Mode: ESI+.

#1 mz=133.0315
53.0394 25
57.0345 49 C3H5O+
58.9961 61 C2H3S+
61.0117 611 C2H5S+
71.1056 32
74.0246 74
74.9907 44 C2H3OS+
77.0063 38
85.0289 160 C4H5O2+
86.0970 24
87.0266 999 C4H7S+
88.0222 74
105.0369 58 C4H9OS+
133.0326 747 precursor
Assignment: Ion formula C5H9O2S+; adduct and structure open. This scan alone may not settle the call. Confidence 0.95. Eluted at 1.7 min. Energy setting: 30.

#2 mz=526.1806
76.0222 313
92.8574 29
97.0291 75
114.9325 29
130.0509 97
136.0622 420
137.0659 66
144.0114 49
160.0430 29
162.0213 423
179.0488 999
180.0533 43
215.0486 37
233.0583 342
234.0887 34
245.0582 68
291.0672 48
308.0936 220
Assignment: Low-mass fragments fit 136.0622 C5H6N5+, 130.0509 C5H8NO3+, 97.0291 C5H5O2+. Often a marker: 136.0622 (protonated adenine); isomers are possible. Eluted at 1.7 min. Energy setting: 30.

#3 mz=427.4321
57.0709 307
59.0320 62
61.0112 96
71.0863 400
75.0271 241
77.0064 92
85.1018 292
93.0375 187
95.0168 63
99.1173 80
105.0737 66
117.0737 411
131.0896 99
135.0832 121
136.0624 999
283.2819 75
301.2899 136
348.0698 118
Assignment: Low-mass fragments fit 136.0624 C5H6N5+, 99.1173 C7H15+, 85.1018 C6H13+, 71.0863 C5H11+. Often a marker: 136.0624 (protonated adenine); isomers are possible. Eluted at 1.7 min. Energy setting: 30.

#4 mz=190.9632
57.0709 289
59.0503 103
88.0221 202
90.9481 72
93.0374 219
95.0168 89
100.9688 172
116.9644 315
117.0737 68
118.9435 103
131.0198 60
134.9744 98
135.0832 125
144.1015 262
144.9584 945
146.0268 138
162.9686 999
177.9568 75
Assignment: Likely iron adduct ion: FeC4H7O5+. Confidence 0.97. Eluted at 1.7 min. Energy setting: 30.

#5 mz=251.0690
76.0223 66 C2H6NS+
84.0453 287 C4H6NO+
98.9843 84
104.0172 47 C3H6NOS+
106.0653 73 C7H8N+
122.0275 718 C3H8NO2S+
130.0506 415 C5H8NO3+
134.0599 716 C8H8NO+
135.0635 75
142.0322 58 C6H8NOS+
152.0709 185 C8H10NO2+
186.0224 140 C7H8NO3S+
188.0383 168 C7H10NO3S+
215.0481 84
232.0365 999
233.0392 141
234.0441 170 C8H12NO5S+
251.0719 59 precursor
Assignment: Ion formula C8H15N2O5S+; adduct and structure open. Likely class: Carboxylic acids and derivatives. Confidence 1.00. Eluted at 1.7 min. Energy setting: 30.

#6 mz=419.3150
57.0709 445 C4H9+
71.0862 999 C5H11+
72.0898 37
85.1017 526 C6H13+
116.0710 24
149.0229 793 C8H5O3+
150.0272 31
158.0927 37
162.0218 40
167.0331 28
175.1202 158
179.0489 94
233.0595 22
273.1173 47
401.1791 24
Assignment: Likely formula C26H42O4 ([M+H]+, ion C26H43O4+). The call may need more than this one scan. Confidence 0.71. Eluted at 1.7 min. Energy setting: 30.

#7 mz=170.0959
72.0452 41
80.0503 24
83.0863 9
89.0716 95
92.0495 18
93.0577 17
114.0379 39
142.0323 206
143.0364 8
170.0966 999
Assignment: Ion formula C12H12N+; adduct and structure open. This scan alone may not settle the call. Eluted at 1.7 min. Energy setting: 30.

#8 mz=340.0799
76.0401 174 C2H6NO2+
84.0447 112 C4H6NO+
113.0350 59 C4H5N2O2+
130.0494 319 C5H8NO3+
131.0454 999 C4H7N2O3+
145.0612 130 C5H9N2O3+
155.0820 161 C7H11N2O2+
181.0610 498 C8H9N2O3+
182.0669 57
193.0270 552
199.0715 245 C8H11N2O4+
211.0377 205
247.0378 69
256.0926 311
257.0984 61
259.0364 43
265.0475 92
322.0736 82
Assignment: Likely NC(CCC(=O)NC(CS(=O)O)C(=O)NCC(=O)O)C(=O)O or a close isomer (C10H17N3O8S, [M+H]+). Confidence 0.74. Eluted at 1.7 min. Energy setting: 30.
Ranked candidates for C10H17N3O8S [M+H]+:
- NC(CCC(=O)NC(CS(=O)O)C(=O)NCC(=O)O)C(=O)O 0.74
- other 0.26

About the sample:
Source: Homo sapiens
Acquired on: Agilent 6545 QTOF
Genotype: control (empty vector)
Strain: MDA-MB-231
Extract: 80% methanol
Material: breast cancer cells
This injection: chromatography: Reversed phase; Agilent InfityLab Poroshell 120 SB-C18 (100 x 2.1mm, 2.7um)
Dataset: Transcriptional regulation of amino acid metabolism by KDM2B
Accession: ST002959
